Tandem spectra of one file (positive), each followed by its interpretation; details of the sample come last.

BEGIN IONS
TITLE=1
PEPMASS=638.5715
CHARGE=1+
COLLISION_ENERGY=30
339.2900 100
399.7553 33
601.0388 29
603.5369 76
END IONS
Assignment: Composition C39H76NO5+; not identified further. Elutes at 1033 s.

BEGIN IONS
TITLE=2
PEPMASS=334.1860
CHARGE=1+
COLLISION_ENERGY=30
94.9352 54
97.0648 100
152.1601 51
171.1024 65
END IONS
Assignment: Tentative composition C15H28NO7+. A better scan would help confirm this. Elutes at 1033 s.

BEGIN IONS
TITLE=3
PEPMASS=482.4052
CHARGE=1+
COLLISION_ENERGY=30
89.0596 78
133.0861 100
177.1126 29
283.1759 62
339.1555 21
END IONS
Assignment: Tentatively CCCCCCCCCCCCCOCCOCCOCCOCCOCCOCCO or a related isomer (C25H52O7, [M+NH4]+). (p = 0.52). Elutes at 1033 s.
Ranked candidates for C25H52O7 [M+NH4]+: CCCCCCCCCCCCCOCCOCCOCCOCCOCCOCCO, p=0.45; not listed, p=0.55

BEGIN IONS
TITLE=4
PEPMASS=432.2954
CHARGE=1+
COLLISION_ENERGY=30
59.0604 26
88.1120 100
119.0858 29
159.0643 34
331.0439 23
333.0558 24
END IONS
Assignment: Tentative composition C22H42NO7+. A better scan would help confirm this. (p = 0.88) The spectrum may be mixed. Elutes at 1033 s.

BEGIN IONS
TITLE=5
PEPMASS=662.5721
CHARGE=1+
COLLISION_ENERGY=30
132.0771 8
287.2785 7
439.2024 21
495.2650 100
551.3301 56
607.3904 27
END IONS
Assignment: Composition C41H76NO5+; not identified further. Much of the strong signal is not assigned to this ion. The spectrum may be mixed. Elutes at 1033 s.

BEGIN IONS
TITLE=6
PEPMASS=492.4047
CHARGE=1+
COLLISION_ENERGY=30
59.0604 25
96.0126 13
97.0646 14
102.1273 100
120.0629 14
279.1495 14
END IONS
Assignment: Tentative composition C30H54NO4+. A better scan would help confirm this. (p = 0.83) The spectrum may be mixed. Elutes at 1033 s.

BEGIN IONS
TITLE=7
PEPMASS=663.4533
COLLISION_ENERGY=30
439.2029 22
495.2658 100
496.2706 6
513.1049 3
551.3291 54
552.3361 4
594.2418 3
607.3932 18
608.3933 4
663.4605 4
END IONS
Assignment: [M+H]+ of C42H63O4P, probably Tris(2,4-di-tert-butylphenyl)phosphate, CC(C)(C)c1ccc(OP(=O)(Oc2ccc(C(C)(C)C)cc2C(C)(C)C)Oc2ccc(C(C)(C)C)cc2C(C)(C)C)c(C(C)(C)C)c1. Class: Organic phosphoric acids and derivatives. (p = 0.83). Elutes at 1033 s.
Ranked candidates for C42H63O4P [M+H]+: Tris(2,4-di-tert-butylphenyl)phosphate, CC(C)(C)c1ccc(OP(=O)(Oc2ccc(C(C)(C)C)cc2C(C)(C)C)Oc2ccc(C(C)(C)C)cc2C(C)(C)C)c(C(C)(C)C)c1, p=0.83; not listed, p=0.17

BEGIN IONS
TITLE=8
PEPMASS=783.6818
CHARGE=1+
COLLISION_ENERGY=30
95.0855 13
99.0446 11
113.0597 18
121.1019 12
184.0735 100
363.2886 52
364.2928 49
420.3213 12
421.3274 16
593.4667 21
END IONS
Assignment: By mass alone: 113.0597 C6H9O2+, 95.0855 C7H11+. Formula: undetermined. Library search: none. Elutes at 1034 s.

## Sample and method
MS platform: Thermo Orbitrap ID-X Tribrid
Study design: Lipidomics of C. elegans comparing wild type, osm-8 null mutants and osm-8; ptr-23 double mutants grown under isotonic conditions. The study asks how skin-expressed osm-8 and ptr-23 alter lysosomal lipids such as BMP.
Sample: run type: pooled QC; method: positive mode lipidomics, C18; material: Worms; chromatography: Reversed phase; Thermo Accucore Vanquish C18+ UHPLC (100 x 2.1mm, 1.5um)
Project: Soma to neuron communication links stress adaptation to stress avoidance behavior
